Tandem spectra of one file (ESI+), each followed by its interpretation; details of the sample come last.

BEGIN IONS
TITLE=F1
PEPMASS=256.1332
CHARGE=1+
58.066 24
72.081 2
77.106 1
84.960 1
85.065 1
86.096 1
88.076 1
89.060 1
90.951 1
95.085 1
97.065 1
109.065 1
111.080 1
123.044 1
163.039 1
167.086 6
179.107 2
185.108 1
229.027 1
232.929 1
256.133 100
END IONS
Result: Best ion formula, uncertain: C16H18NO2+. (p = 0.72). It comes off at 2.5 min.
Fragment ions: 256.133 C16H18NO2+ (precursor); 179.107 C11H15O2+ loss of C5H3N; 167.086 C13H11+ loss of C3H7NO2; 123.044 C7H7O2+; 111.080 C7H11O+; 109.065 C7H9O+; 97.065 C6H9O+; 95.085 C7H11+; 88.076 C4H10NO+; 86.096 C5H12N+; 85.065 C5H9O+; 72.081 C4H10N+; 58.066 C3H8N+

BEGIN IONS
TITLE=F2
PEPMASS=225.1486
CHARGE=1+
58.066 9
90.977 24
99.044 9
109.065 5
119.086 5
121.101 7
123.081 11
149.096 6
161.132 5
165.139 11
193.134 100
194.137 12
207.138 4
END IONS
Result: Best ion formula, uncertain: C13H21O3+. It comes off at 2.5 min.

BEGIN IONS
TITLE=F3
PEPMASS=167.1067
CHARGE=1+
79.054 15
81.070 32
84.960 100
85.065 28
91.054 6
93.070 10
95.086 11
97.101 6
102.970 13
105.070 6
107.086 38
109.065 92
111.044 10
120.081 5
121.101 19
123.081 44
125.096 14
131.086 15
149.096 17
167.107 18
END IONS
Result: Ion C10H15O2+, likely [M+H]+ of C10H14O2; structure open. (p = 0.82). It comes off at 2.5 min.
Fragment ions: 167.107 C10H15O2+ (precursor); 149.096 C10H13O+ loss of H2O; 131.086 C10H11+ loss of 2 H2O; 125.096 C8H13O+ loss of C2H2O; 123.081 C8H11O+ loss of C2H4O; 121.101 C9H13+ loss of CH2O2; 111.044 C6H7O2+ loss of C4H8; 109.065 C7H9O+ loss of C3H6O; 107.086 C8H11+ loss of C2H4O2; 105.070 C8H9+ loss of C2H6O2; 97.101 C7H13+ loss of C3H2O2; 95.086 C7H11+ loss of C3H4O2; 93.070 C7H9+ loss of C3H6O2; 91.054 C7H7+ loss of C3H8O2; 85.065 C5H9O+ loss of C5H6O; 81.070 C6H9+ loss of C4H6O2; 79.054 C6H7+ loss of C4H8O2

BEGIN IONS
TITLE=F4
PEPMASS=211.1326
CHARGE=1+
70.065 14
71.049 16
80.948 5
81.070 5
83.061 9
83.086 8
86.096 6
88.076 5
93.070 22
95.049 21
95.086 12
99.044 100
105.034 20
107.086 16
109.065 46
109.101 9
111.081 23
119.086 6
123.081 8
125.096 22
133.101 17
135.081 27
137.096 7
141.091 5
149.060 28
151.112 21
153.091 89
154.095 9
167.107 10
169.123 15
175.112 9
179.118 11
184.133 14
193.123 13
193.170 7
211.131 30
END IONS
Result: Neutral losses: H2O to 193.123, C2H2O to 169.123, C2H4O2 to 151.112. Small ions: 169.123 C10H17O2+, 151.112 C10H15O+, 141.091 C8H13O2+, 137.096 C9H13O+, 135.081 C9H11O+, 133.101 C10H13+, 125.096 C8H13O+, 123.081 C8H11O+, 119.086 C9H11+, 111.081 C7H11O+, 109.101 C8H13+, 109.065 C7H9O+, 107.086 C8H11+, 99.044 C5H7O2+, 95.086 C7H11+, 95.049 C6H7O+, 93.070 C7H9+, 88.076 C4H10NO+, 86.096 C5H12N+, 83.086 C6H11+, 81.070 C6H9+, 71.049 C4H7O+. It comes off at 2.5 min.

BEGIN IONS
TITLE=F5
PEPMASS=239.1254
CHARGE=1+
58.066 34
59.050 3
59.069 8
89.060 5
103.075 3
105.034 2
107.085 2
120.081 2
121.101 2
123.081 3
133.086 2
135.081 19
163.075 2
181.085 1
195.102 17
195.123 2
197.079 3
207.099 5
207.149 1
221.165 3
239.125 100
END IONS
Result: Best ion formula, uncertain: C11H20NaO4+. A better scan would help confirm this. It comes off at 2.5 min.

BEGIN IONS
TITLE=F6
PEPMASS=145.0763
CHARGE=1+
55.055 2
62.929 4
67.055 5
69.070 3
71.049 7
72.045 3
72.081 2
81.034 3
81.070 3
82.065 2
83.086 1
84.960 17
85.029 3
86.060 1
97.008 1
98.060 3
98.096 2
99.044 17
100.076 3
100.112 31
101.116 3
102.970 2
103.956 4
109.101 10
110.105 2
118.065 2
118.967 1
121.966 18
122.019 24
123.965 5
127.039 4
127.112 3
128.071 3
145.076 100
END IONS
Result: Best ion formula, uncertain: C9H9N2+. This spectrum alone may not be enough to confirm it. Some main peaks are unassigned, so the spectrum may be mixed. It comes off at 2.5 min.

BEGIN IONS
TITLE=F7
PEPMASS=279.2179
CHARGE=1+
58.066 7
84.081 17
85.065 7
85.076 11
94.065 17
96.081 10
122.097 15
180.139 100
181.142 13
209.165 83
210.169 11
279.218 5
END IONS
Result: Ion C15H27N4O+, likely [M+H]+ of C15H26N4O; structure open. (p = 0.77). It comes off at 2.5 min.
Fragment ions: 279.218 C15H27N4O+ (precursor); 209.165 C12H21N2O+ loss of C3H6N2; 180.139 C11H18NO+ loss of C4H9N3; 122.097 C8H12N+; 96.081 C6H10N+; 94.065 C6H8N+; 85.076 C4H9N2+; 85.065 C5H9O+; 84.081 C5H10N+; 58.066 C3H8N+

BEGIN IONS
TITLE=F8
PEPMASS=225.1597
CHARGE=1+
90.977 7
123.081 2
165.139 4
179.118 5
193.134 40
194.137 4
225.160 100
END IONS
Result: Ion C12H21N2O2+, likely [M+H]+ of C12H20N2O2; structure open. A better scan would help confirm this. (p = 0.74). It comes off at 2.5 min.
Fragment ions: 225.160 C12H21N2O2+ (precursor); 193.134 C11H17N2O+ loss of CH4O; 179.118 C10H15N2O+ loss of C2H6O; 165.139 C10H17N2+ loss of C2H4O2; 123.081 C8H11O+

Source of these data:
Run details: blank or medium control
